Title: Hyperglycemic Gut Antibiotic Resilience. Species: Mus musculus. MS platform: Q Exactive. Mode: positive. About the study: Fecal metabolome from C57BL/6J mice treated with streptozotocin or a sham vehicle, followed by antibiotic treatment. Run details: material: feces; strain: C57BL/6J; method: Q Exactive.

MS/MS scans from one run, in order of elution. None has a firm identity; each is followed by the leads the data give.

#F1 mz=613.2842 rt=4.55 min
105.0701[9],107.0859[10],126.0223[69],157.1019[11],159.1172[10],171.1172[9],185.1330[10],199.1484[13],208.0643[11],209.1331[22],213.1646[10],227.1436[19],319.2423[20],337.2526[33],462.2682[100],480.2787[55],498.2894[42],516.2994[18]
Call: [M+NH4]+ of C26H45NO10S2; a weak lead is 3-Sulfocholyltaurine, CC(CCC(=O)NCCS(=O)(=O)O)C1CCC2C3C(O)CC4CC(OS(=O)(=O)O)CCC4(C)C3CC(O)C12C or something close to it.
Fragment ions: 105.0701: C8H9+; 107.0859: C8H11+; 126.0223: C2H8NO3S+; 157.1019: C12H13+; 159.1172: C12H15+; 171.1172: C13H15+; 185.1330: C14H17+; 199.1484: C15H19+; 208.0643: C7H14NO4S+; 213.1646: C16H21+; 227.1436: C16H19O+; 516.2994: C26H46NO7S+
Ranked candidates for C26H45NO10S2 [M+NH4]+: 3-Sulfocholyltaurine, CC(CCC(=O)NCCS(=O)(=O)O)C1CCC2C3C(O)CC4CC(OS(=O)(=O)O)CCC4(C)C3CC(O)C12C (26%); CC(CCC(=O)NCCS(=O)(=O)O)C1CCC2C3C(OS(=O)(=O)O)CC4CC(O)CCC4(C)C3CC(O)C12C (16%); something else (58%)

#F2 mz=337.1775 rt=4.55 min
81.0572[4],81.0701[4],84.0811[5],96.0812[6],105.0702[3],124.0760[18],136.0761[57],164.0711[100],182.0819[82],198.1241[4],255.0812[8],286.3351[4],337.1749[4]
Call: Ion formula probably C17H25N2O5+. This ion alone may not settle the call.
Fragment ions: 81.0701: C6H9+; 84.0811: C5H10N+; 96.0812: C6H10N+; 124.0760: C7H10NO+; 136.0761: C8H10NO+; 164.0711: C9H10NO2+; 182.0819: C9H12NO3+; 337.1749: C17H25N2O5+ precursor

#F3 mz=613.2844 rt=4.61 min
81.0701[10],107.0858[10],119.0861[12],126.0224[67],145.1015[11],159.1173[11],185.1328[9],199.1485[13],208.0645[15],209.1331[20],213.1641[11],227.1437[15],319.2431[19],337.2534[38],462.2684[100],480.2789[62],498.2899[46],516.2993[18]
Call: [M+NH4]+ of C26H45NO10S2; a weak lead is 3-Sulfocholyltaurine, CC(CCC(=O)NCCS(=O)(=O)O)C1CCC2C3C(O)CC4CC(OS(=O)(=O)O)CCC4(C)C3CC(O)C12C or something close to it.
Fragment ions: 81.0701: C6H9+; 107.0858: C8H11+; 119.0861: C9H11+; 126.0224: C2H8NO3S+; 145.1015: C11H13+; 159.1173: C12H15+; 185.1328: C14H17+; 199.1485: C15H19+; 208.0645: C7H14NO4S+; 213.1641: C16H21+; 227.1437: C16H19O+; 462.2684: C22H40NO9+; 480.2789: C22H42NO10+; 516.2993: C26H46NO7S+
Ranked candidates for C26H45NO10S2 [M+NH4]+: 3-Sulfocholyltaurine, CC(CCC(=O)NCCS(=O)(=O)O)C1CCC2C3C(O)CC4CC(OS(=O)(=O)O)CCC4(C)C3CC(O)C12C (26%); CC(CCC(=O)NCCS(=O)(=O)O)C1CCC2C3C(OS(=O)(=O)O)CC4CC(O)CCC4(C)C3CC(O)C12C (16%); something else (58%)

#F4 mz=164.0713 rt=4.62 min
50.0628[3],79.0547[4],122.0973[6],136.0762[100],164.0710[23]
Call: Ion C9H10NO2+, likely [M+H]+ of C9H9NO2; structure open.
Fragment ions: 79.0547: C6H7+; 136.0762: C8H10NO+; 164.0710: C9H10NO2+ precursor
Ranked candidates for C9H9NO2 [M+H]+: 7-amino-2,3-dihydro-1-benzofuran-4-carbaldehyde, Nc1ccc(C=O)c2c1OCC2 (14%); 3,5-dimethylpyridine-2,4-dicarbaldehyde, Cc1cnc(C=O)c(C)c1C=O (5%); 5,6-dimethylpyridine-2,3-dicarbaldehyde, Cc1cc(C=O)c(C=O)nc1C (4%); something else (77%)

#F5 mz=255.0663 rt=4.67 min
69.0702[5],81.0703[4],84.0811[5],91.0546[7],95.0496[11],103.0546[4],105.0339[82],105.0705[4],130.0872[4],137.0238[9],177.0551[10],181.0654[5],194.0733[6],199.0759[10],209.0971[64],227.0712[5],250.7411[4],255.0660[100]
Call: [M+H]+ of C15H10O4; a weak lead is Hispidol, O=C1C(=Cc2ccc(O)cc2)Oc2cc(O)ccc21 or something close to it.
Fragment ions: 91.0546: C7H7+; 103.0546: C8H7+; 105.0339: C7H5O+; 137.0238: C7H5O3+; 181.0654: C13H9O+; 199.0759: C13H11O2+; 227.0712: C14H11O3+; 255.0660: C15H11O4+ precursor
Ranked candidates for C15H10O4 [M+H]+: Hispidol, O=C1C(=Cc2ccc(O)cc2)Oc2cc(O)ccc21 (17%); Daidzein, O=c1c(-c2ccc(O)cc2)coc2cc(O)ccc12 (5%); something else (78%)

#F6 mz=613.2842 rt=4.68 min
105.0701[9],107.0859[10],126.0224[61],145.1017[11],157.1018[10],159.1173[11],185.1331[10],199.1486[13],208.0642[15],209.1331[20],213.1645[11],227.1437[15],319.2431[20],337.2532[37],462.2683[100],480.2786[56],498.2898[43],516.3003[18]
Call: [M+NH4]+ of C26H45NO10S2; a weak lead is 3-Sulfocholyltaurine, CC(CCC(=O)NCCS(=O)(=O)O)C1CCC2C3C(O)CC4CC(OS(=O)(=O)O)CCC4(C)C3CC(O)C12C or something close to it.
Fragment ions: 105.0701: C8H9+; 107.0859: C8H11+; 126.0224: C2H8NO3S+; 145.1017: C11H13+; 157.1018: C12H13+; 159.1173: C12H15+; 185.1331: C14H17+; 199.1486: C15H19+; 208.0642: C7H14NO4S+; 213.1645: C16H21+; 227.1437: C16H19O+; 462.2683: C22H40NO9+; 516.3003: C26H46NO7S+
Ranked candidates for C26H45NO10S2 [M+NH4]+: 3-Sulfocholyltaurine, CC(CCC(=O)NCCS(=O)(=O)O)C1CCC2C3C(O)CC4CC(OS(=O)(=O)O)CCC4(C)C3CC(O)C12C (26%); CC(CCC(=O)NCCS(=O)(=O)O)C1CCC2C3C(OS(=O)(=O)O)CC4CC(O)CCC4(C)C3CC(O)C12C (16%); something else (58%)

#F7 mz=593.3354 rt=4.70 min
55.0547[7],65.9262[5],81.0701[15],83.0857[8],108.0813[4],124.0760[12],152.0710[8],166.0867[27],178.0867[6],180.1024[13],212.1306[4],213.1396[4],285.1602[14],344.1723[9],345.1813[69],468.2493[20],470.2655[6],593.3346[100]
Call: [M+H]+ of C33H44N4O6; best candidate, uncertain: Urobilinogen, CCC1=C(C)C(Cc2[nH]c(Cc3[nH]c(CC4NC(=O)C(C)=C4CC)c(C)c3CCC(=O)O)c(CCC(=O)O)c2C)NC1=O.
Fragment ions: 55.0547: C4H7+; 81.0701: C6H9+; 83.0857: C6H11+; 108.0813: C7H10N+; 124.0760: C7H10NO+; 152.0710: C8H10NO2+; 166.0867: C9H12NO2+; 178.0867: C10H12NO2+; 180.1024: C10H14NO2+; 213.1396: C14H17N2+; 285.1602: C17H21N2O2+; 344.1723: C19H24N2O4+•; 345.1813: C19H25N2O4+; 468.2493: C26H34N3O5+; 470.2655: C26H36N3O5+; 593.3346: C33H45N4O6+ precursor
Ranked candidates for C33H44N4O6 [M+H]+: Urobilinogen, CCC1=C(C)C(Cc2[nH]c(Cc3[nH]c(CC4NC(=O)C(C)=C4CC)c(C)c3CCC(=O)O)c(CCC(=O)O)c2C)NC1=O (52%); CCC1=C(C)C(Cc2[nH]c(Cc3[nH]c(CC4NC(=O)C(CC)=C4C)c(C)c3CCC(=O)O)c(CCC(=O)O)c2C)NC1=O (4%); something else (44%)

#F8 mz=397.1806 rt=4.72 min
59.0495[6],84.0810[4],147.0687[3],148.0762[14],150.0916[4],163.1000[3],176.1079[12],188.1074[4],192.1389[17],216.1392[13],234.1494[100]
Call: Ion formula probably C19H29N2O5S+.
Fragment ions: 59.0495: C3H7O+; 148.0762: C9H10NO+; 176.1079: C11H14NO+; 192.1389: C12H18NO+; 216.1392: C14H18NO+; 234.1494: C14H20NO2+
